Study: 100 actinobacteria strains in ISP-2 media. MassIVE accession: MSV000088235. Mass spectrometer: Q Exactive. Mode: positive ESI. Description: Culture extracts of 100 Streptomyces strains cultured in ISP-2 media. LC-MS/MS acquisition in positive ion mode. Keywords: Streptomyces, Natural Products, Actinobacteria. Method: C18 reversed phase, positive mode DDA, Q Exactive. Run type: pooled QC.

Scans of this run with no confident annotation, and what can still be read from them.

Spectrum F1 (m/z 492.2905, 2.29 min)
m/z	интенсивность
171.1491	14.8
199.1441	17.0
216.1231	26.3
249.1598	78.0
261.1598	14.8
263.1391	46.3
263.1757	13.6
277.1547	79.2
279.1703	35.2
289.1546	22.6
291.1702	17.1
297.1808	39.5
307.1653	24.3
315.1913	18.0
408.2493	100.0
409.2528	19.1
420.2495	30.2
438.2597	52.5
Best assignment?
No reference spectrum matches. No formula scored well. Mass differences fit 3 H2O to 438.2597. Small ions: 171.1491 C9H19N2O+.

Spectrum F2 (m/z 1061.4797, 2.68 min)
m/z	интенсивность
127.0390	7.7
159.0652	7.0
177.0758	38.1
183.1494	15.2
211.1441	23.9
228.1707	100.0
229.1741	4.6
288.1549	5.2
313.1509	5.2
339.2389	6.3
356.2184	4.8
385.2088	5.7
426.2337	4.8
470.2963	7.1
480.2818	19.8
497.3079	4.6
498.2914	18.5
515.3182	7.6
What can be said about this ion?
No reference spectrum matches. No formula scored well. Small ions: 159.0652 C7H11O4+, 127.0390 C6H7O3+.

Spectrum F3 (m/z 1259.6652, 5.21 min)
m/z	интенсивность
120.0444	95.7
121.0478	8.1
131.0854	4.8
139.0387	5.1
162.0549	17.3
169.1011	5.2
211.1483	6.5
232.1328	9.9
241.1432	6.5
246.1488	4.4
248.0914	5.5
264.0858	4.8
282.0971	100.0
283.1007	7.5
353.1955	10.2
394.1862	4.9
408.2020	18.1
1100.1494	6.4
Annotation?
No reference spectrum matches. No formula scored well. Small ions: 169.1011 C13H13+, 139.0387 C7H7O3+.

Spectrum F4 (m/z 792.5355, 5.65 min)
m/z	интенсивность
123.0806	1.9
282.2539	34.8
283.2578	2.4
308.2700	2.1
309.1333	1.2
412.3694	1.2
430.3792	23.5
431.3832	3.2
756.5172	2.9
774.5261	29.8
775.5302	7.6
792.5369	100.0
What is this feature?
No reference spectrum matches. No formula scored well. Mass differences fit H2O to 774.5261. Small ions: 123.0806 C8H11O+.

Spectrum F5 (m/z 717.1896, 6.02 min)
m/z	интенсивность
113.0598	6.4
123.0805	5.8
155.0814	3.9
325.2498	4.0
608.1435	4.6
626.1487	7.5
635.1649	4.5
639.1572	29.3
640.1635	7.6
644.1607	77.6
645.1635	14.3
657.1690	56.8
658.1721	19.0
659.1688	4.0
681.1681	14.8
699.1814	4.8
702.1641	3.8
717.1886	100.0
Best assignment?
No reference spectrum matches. No formula scored well. Mass differences fit 2 H2O to 681.1681, C2H4O2 to 657.1690. Small ions: 155.0814 C7H11N2O2+, 123.0805 C8H11O+, 113.0598 C6H9O2+.

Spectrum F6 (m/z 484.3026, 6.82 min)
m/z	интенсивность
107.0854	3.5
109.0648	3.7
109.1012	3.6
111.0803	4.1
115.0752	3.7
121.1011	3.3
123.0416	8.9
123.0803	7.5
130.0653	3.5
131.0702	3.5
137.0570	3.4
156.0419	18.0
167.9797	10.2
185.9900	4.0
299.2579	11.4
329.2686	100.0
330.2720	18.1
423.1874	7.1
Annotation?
Likely formula C22H46NO8P ([M+H]+, ion C22H47NO8P+). Class: Glycerophospholipids. Confidence 0.76.
Peak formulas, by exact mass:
329.2686 C19H37O4+
299.2579 C18H35O3+
156.0419 C3H11NO4P+
123.0803 C8H11O+
111.0803 C7H11O+

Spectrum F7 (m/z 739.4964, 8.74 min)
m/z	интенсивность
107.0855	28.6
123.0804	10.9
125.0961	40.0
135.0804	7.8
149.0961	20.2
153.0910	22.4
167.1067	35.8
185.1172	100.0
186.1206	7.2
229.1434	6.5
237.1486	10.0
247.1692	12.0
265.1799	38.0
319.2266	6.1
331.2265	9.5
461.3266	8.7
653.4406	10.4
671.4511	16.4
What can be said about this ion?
Likely formula C41H70O11 ([M+H]+, ion C41H71O11+). Confidence 0.83.
Possible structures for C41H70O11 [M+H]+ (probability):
COC1CC(CC2CCC(C)C(C(C)C(=O)O)O2)OC2(OC(C)(C3CCC(C)(C4OC(C5OC(CO)(OC)C(C)CC5C)CC4C)O3)CC2C)C1C: 0.06
COC(=O)C(C)C1OC(CC2CC(OC)C(C)C3(O2)OC(C)(C2CCC(C)(C4OC(C5OC(O)(CO)C(C)CC5C)CC4C)O2)CC3C)CCC1C (in silico): 0.06
COCC1(O)OC(C2CC(C)C(C3(C)CCC(C4(C)CC(C)C5(OC(CC6CCC(C)C(C(C)C(=O)O)O6)CC(OC)C5C)O4)O3)O2)C(C)CC1C: 0.06
something else: 0.82
Peak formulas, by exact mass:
671.4511 C40H63O8+ loss of CH8O3
653.4406 C40H61O7+ loss of CH10O4
461.3266 C28H45O5+
331.2265 C21H31O3+
319.2266 C20H31O3+
265.1799 C16H25O3+
247.1692 C16H23O2+
237.1486 C14H21O3+
229.1434 C12H21O4+
185.1172 C10H17O3+
167.1067 C10H15O2+
153.0910 C9H13O2+
149.0961 C10H13O+
135.0804 C9H11O+
125.0961 C8H13O+
123.0804 C8H11O+
107.0855 C8H11+
